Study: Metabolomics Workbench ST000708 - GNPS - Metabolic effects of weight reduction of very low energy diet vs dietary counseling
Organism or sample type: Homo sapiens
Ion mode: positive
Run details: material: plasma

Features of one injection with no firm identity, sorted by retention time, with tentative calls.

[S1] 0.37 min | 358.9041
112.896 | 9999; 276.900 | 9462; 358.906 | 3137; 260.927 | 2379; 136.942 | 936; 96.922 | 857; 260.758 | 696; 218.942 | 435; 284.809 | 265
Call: Reads as inorganic or metal-containing ion.

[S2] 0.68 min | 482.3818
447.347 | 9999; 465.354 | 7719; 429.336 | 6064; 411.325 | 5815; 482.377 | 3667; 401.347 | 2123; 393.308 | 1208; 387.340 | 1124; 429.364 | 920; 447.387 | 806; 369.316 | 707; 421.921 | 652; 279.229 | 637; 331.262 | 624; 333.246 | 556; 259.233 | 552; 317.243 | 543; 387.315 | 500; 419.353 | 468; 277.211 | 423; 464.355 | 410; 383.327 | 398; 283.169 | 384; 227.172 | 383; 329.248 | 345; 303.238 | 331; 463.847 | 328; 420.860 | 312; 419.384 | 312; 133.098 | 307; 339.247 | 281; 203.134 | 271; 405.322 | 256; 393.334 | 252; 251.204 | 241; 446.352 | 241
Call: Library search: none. No confident formula. Mass differences fit NH3 to 465.354, H2O + NH3 to 447.347.

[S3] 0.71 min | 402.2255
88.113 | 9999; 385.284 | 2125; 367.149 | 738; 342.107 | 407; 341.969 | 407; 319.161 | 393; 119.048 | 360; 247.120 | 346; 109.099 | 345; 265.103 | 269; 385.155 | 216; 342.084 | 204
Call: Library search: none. Formula candidates: C23H32NO5+ 0.10. Fragments with one fitting formula: 88.113 C5H14N+.

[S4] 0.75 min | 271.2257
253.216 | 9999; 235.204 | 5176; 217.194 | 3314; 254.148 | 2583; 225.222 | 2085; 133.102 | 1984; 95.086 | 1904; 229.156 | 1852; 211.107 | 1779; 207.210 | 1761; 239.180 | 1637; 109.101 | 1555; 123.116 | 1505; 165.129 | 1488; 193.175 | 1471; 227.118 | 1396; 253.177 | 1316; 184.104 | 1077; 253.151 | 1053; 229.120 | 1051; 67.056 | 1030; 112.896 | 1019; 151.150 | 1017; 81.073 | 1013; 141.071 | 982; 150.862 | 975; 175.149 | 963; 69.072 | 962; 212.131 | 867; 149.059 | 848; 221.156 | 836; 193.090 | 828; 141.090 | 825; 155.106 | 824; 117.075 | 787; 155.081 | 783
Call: Best ion formula, uncertain: C16H31O3+.
Structure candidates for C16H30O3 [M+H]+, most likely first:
- 8-Oxohexadecanoic acid, CCCCCCCCC(=O)CCCCCCC(=O)O (0.21)
- not listed (0.79)
Peak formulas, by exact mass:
- 253.216: C16H29O2+ (H2O lost)
- 235.204: C16H27O+ (2 H2O lost)
- 225.222: C15H29O+ (CH2O2 lost)
- 217.194: C16H25+ (3 H2O lost)
- 207.210: C15H27+ (CH2O2 + H2O lost)
- 175.149: C13H19+ (C3H12O3 lost)
- 155.106: C9H15O2+ (C7H16O lost)
- 141.090: C8H13O2+ (C8H18O lost)
- 133.102: C10H13+ (C6H18O3 lost)
- 123.116: C9H15+ (C7H16O3 lost)
- 109.101: C8H13+ (C8H18O3 lost)
- 95.086: C7H11+ (C9H20O3 lost)

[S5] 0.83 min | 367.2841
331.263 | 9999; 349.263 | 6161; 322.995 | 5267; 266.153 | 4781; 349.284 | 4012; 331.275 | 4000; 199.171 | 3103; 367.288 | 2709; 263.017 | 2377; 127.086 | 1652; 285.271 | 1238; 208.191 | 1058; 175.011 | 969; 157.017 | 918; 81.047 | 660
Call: Best ion formula, uncertain: C22H39O4+.

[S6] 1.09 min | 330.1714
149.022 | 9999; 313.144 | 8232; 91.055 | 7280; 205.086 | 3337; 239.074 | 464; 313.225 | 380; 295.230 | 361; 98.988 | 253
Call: Composition C19H24NO4+; not identified further. Class: Benzene and substituted derivatives.
Peak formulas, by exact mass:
- 313.144: C19H21O4+ (NH3 lost)
- 205.086: C12H13O3+ (C7H11NO lost)
- 91.055: C7H7+

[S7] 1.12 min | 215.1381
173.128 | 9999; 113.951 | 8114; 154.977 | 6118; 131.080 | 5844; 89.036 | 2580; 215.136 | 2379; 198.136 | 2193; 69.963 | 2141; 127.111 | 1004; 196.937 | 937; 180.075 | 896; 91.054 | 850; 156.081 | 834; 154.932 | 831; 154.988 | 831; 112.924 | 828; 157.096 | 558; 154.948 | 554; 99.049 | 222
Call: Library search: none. No confident formula. Mass differences fit C2H2O to 173.128.

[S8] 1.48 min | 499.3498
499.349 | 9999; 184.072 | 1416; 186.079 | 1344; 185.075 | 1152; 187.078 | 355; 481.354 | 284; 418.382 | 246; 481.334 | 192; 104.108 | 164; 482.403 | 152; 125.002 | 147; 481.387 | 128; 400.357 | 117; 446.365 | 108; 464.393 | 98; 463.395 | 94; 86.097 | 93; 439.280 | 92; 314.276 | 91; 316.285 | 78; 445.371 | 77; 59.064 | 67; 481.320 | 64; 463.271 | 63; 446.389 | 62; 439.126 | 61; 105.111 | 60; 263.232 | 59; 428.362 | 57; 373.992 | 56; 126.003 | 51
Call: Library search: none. No confident formula. Fragments with one fitting formula: 104.108 C5H14NO+, 86.097 C5H12N+.

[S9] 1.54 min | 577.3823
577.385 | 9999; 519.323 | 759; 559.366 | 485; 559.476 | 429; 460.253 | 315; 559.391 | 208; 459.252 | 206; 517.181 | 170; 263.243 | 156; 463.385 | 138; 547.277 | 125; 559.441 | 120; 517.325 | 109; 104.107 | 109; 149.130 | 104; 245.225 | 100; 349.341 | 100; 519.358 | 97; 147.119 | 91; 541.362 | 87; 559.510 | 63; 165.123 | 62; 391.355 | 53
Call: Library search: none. No confident formula. Mass differences fit 2 H2O to 541.362. Fragments with one fitting formula: 165.123 C6H17N2O3+, 104.107 C5H14NO+.

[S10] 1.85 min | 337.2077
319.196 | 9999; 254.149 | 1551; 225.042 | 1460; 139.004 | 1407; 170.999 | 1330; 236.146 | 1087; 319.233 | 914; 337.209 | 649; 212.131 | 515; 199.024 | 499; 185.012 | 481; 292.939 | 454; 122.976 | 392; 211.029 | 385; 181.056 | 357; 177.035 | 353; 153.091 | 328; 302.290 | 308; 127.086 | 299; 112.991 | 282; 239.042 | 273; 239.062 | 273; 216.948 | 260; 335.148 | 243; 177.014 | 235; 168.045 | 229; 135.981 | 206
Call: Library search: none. Formula candidates: C15H34N2O2PS+ 0.08. Mass differences fit H2O to 319.196.

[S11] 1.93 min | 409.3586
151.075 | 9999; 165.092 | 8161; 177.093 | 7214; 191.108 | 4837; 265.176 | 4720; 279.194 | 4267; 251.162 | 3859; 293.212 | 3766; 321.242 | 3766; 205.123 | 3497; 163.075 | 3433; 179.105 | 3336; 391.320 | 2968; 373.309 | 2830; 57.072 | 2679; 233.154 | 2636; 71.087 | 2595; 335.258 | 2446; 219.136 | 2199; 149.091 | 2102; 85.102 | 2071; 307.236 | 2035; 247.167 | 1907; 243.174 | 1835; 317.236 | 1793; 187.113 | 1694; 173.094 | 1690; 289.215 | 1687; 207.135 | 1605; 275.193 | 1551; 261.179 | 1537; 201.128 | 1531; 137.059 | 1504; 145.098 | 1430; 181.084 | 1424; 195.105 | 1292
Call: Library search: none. No confident formula. Fragments with one fitting formula: 85.102 C6H13+.

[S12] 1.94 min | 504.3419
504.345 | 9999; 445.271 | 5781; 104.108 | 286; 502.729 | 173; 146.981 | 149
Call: A weak lead: LPC O-16:0, C24H52NO6P, [M+Na]+.
Peak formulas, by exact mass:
- 504.345: C24H52NNaO6P+ precursor
- 445.271: C21H43NaO6P+ (C3H9N lost)

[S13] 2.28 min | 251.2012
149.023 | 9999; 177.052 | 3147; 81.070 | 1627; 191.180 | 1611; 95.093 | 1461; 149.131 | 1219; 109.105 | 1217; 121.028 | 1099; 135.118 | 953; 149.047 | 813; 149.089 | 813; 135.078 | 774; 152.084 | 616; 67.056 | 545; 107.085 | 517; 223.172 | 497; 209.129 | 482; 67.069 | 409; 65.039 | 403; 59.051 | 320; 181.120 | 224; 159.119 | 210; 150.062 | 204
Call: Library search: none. No confident formula. Mass differences fit C2H4O2 to 191.180. Fragments with one fitting formula: 135.118 C10H15+, 81.070 C6H9+.

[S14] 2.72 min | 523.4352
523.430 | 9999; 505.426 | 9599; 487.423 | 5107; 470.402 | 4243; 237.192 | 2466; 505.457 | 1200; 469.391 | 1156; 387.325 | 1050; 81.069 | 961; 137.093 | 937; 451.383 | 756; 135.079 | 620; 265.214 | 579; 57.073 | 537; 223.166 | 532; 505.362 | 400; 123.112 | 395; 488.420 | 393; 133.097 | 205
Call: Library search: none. No confident formula. Mass differences fit H2O to 505.426. Fragments with one fitting formula: 81.069 C6H9+.

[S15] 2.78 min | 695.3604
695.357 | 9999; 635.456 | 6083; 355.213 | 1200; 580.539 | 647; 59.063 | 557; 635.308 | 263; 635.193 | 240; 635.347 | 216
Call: Best ion formula, uncertain: C35H57N2O8P2+. Another ion of the same compound would help confirm this.

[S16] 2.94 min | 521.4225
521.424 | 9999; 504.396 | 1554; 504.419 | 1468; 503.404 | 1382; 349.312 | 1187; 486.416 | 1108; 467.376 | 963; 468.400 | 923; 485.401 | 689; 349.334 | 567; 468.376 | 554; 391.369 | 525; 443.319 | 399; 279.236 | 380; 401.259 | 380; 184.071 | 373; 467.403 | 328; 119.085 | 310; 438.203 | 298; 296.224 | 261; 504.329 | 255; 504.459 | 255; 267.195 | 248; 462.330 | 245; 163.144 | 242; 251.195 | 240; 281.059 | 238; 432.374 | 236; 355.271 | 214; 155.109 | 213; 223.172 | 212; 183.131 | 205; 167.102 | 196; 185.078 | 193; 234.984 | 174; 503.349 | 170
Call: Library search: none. No confident formula. Mass differences fit NH3 to 504.396, 2 H2O to 485.401. Fragments with one fitting formula: 119.085 C9H11+.
